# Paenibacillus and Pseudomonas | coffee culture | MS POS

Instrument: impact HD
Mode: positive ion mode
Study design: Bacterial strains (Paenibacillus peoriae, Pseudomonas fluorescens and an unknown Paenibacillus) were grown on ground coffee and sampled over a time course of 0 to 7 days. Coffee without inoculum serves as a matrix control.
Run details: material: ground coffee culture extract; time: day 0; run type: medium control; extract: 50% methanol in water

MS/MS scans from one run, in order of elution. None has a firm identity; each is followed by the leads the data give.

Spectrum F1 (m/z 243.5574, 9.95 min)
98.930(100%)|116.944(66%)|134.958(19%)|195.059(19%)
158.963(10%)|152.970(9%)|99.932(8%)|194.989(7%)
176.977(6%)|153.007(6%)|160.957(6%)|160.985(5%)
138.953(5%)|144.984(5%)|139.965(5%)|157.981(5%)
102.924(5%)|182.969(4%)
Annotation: Likely inorganic or metal-containing ion. Estimated probability 0.80.

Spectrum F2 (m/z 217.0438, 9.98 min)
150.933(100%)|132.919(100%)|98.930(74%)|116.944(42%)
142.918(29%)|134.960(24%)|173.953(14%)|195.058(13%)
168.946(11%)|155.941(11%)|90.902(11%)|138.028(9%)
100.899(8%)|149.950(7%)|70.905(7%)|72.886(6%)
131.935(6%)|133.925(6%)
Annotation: Likely inorganic or metal-containing ion. Estimated probability 0.80.

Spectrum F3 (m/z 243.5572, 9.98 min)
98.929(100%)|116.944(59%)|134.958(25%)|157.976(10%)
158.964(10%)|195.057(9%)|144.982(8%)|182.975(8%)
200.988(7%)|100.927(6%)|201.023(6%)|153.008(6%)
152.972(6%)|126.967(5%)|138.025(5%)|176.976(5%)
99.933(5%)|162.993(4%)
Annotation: Likely inorganic or metal-containing ion. Estimated probability 0.80.

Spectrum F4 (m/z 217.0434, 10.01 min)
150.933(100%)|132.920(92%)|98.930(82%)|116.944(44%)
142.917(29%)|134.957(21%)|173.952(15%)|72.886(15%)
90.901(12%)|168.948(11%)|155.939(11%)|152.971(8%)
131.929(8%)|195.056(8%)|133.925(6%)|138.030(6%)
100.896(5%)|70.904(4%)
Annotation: Likely inorganic or metal-containing ion. Estimated probability 0.80.

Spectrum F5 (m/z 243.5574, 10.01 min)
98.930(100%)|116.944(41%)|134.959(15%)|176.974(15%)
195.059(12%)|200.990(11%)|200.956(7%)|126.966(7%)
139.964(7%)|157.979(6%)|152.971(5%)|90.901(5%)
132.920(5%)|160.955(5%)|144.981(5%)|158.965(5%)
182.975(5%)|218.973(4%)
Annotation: Likely inorganic or metal-containing ion. Estimated probability 0.80.

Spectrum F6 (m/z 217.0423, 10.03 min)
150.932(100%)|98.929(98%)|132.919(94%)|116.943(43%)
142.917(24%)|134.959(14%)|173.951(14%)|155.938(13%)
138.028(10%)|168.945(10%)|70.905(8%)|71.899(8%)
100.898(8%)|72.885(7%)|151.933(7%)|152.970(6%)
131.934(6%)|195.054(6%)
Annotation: Likely inorganic or metal-containing ion. Estimated probability 0.80.

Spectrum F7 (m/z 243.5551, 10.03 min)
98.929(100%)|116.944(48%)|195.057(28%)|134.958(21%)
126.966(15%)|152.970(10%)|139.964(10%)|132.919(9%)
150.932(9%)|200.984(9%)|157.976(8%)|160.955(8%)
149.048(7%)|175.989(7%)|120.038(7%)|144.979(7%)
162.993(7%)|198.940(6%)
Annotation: Likely inorganic or metal-containing ion. Estimated probability 0.80.
